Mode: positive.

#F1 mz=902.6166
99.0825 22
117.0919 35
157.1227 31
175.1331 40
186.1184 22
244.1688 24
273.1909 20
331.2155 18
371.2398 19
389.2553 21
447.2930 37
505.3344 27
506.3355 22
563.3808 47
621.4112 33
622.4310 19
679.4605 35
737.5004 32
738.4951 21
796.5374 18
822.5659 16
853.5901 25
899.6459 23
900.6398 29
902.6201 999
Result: Tentative composition C48H89NO12P+. A better scan would help confirm this. (p = 0.74). Retention time: 658 s.
Annotated peaks: 99.0825: C6H11O+; 117.0919: C6H13O2+; 157.1227: C9H17O2+; 175.1331: C9H19O3+; 331.2155: C17H31O6+; 389.2553: C20H37O7+; 505.3344: C26H50O7P+; 506.3355: C25H48NO9+; 679.4605: C35H68O10P+; 738.4951: C37H73NO11P+; 796.5374: C40H79NO12P+; 822.5659: C46H81NO9P+ (loss of C2H8O3); 902.6201: C48H89NO12P+ (precursor)

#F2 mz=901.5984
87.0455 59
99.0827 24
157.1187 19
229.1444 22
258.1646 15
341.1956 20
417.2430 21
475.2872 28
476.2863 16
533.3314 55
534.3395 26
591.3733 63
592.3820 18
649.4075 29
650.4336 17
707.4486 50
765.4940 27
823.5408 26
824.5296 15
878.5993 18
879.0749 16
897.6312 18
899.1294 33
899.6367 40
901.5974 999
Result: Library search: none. No formula scored well. By mass alone: 99.0827 C6H11O+, 87.0455 C4H7O2+. Retention time: 666 s.

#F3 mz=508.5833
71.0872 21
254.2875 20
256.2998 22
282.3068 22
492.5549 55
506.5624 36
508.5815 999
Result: Tentative composition C35H74N+. (p = 0.66). Retention time: 715 s.
Ranked candidates for C35H73N [M+H]+: N-hexadecyl-N-methyloctadecan-1-amine, CCCCCCCCCCCCCCCCCCN(C)CCCCCCCCCCCCCCCC 11%; something else 89%
Annotated peaks: 71.0872: C5H11+; 254.2875: C17H36N+; 256.2998: C17H38N+; 492.5549: C34H70N+ (loss of CH4); 508.5815: C35H74N+ (precursor)

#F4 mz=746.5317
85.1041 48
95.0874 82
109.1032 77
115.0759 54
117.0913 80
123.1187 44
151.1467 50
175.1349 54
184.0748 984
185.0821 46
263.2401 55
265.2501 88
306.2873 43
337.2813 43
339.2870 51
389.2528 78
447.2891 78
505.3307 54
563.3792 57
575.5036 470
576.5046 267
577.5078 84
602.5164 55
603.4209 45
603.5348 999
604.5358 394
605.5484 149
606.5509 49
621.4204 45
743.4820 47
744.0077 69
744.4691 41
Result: Tentative composition C40H77NO9P+. Another ion of the same compound would help confirm this. (p = 0.62). Retention time: 596 s.
Annotated peaks: 95.0874: C7H11+; 109.1032: C8H13+; 115.0759: C6H11O2+; 117.0913: C6H13O2+; 123.1187: C9H15+; 175.1349: C9H19O3+; 184.0748: C5H15NO4P+; 185.0821: C9H13O4+; 263.2401: C18H31O+; 447.2891: C23H44O6P+; 505.3307: C26H50O7P+; 563.3792: C29H56O8P+; 576.5046: C36H66NO4+; 621.4204: C32H62O9P+

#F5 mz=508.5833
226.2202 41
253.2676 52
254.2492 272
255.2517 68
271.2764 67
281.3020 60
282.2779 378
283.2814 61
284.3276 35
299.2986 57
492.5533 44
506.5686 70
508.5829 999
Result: Tentative composition C35H74N+. A better scan would help confirm this. Retention time: 670 s.

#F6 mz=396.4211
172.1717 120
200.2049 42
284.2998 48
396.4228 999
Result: [M+H]+ of C26H53NO; a weak lead is N-octyloctadecanamide, CCCCCCCCCCCCCCCCCC(=O)NCCCCCCCC or something close to it. A better scan would help confirm this. (p = 0.50). Retention time: 652 s.
Ranked candidates for C26H53NO [M+H]+: N-octyloctadecanamide, CCCCCCCCCCCCCCCCCC(=O)NCCCCCCCC 30%; N-octadecyloctanamide, CCCCCCCCCCCCCCCCCCNC(=O)CCCCCCC 18%; 16-methyl-N-octylheptadecanamide, CCCCCCCCNC(=O)CCCCCCCCCCCCCCC(C)C 7%; something else 45%
Annotated peaks: 172.1717: C10H22NO+; 396.4228: C26H54NO+ (precursor)

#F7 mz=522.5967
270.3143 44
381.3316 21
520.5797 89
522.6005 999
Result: Ion formula C36H76N+; adduct and structure open. A better scan would help confirm this. Retention time: 693 s.

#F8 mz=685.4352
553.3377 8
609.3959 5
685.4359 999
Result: Tentative composition C42H63NaO4P+. Another ion of the same compound would help confirm this. Retention time: 709 s.

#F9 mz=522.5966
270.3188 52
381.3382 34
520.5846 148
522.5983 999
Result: C36H76N+; most likely C36H75N as [M+H]+. No structure assigned. Retention time: 619 s.

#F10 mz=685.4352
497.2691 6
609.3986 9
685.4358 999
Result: Tentative composition C42H63NaO4P+. Another ion of the same compound would help confirm this. Retention time: 707 s.

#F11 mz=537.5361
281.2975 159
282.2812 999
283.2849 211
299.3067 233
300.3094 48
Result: [M+H]+ of C34H68N2O2; a weak lead is N-[2-(hexadecanoylamino)ethyl]hexadecanamide, CCCCCCCCCCCCCCCC(=O)NCCNC(=O)CCCCCCCCCCCCCCC or something close to it. Class: Fatty Acyls. (p = 0.68). Retention time: 719 s.
Ranked candidates for C34H68N2O2 [M+H]+: N-[2-(hexadecanoylamino)ethyl]hexadecanamide, CCCCCCCCCCCCCCCC(=O)NCCNC(=O)CCCCCCCCCCCCCCC 68%; something else 32%
Annotated peaks: 281.2975: C18H37N2+; 282.2812: C18H36NO+; 299.3067: C18H39N2O+

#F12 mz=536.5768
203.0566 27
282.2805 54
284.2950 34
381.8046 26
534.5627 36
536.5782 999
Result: Tentative composition C36H74NO+. A better scan would help confirm this. Retention time: 698 s.

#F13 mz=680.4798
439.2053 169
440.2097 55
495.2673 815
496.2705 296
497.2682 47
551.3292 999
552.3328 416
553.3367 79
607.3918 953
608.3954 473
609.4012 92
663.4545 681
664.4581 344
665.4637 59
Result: Tentative composition C42H67NO4P+. Class: Organic phosphoric acids and derivatives. (p = 0.75). Retention time: 710 s.
Annotated peaks: 439.2053: C26H32O4P+; 495.2673: C30H40O4P+; 551.3292: C34H48O4P+; 607.3918: C38H56O4P+ (loss of C4H11N); 663.4545: C42H64O4P+ (loss of NH3); 664.4581: C41H63NO4P+ (loss of CH4)

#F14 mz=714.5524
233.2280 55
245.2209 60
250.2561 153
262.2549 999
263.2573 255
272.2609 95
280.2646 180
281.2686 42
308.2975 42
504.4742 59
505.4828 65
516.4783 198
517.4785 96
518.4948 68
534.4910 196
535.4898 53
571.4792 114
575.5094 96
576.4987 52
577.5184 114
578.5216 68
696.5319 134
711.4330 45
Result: Tentatively the lipid HexCer 34:2;O3 (C40H75NO9, [M+H]+). (p = 0.51). Retention time: 601 s.
Annotated peaks: 233.2280: C17H29+; 250.2561: C17H32N+; 262.2549: C18H32N+; 272.2609: C16H34NO2+; 280.2646: C18H34NO+; 308.2975: C20H38NO+; 505.4828: C37H61+; 517.4785: C38H61+; 518.4948: C34H64NO2+; 534.4910: C34H64NO3+; 535.4898: C38H63O+; 571.4792: C37H63O4+; 575.5094: C37H67O4+; 576.4987: C36H66NO4+; 577.5184: C37H69O4+; 578.5216: C36H68NO4+

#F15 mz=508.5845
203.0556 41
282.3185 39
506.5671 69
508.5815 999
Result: Tentative composition C35H74N+. Retention time: 624 s.

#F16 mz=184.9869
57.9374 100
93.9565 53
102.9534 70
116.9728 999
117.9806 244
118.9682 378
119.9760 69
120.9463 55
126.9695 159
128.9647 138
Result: Reads as inorganic or metal-containing ion. (p = 0.80). Retention time: 697 s.

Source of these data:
Source given for the study: food metagenome
Mass spectrometer: maXis
Extract: ethanol-water
Material: food
Method: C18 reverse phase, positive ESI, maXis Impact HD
Project: GFOP - Food - Plate1-26;28
Repository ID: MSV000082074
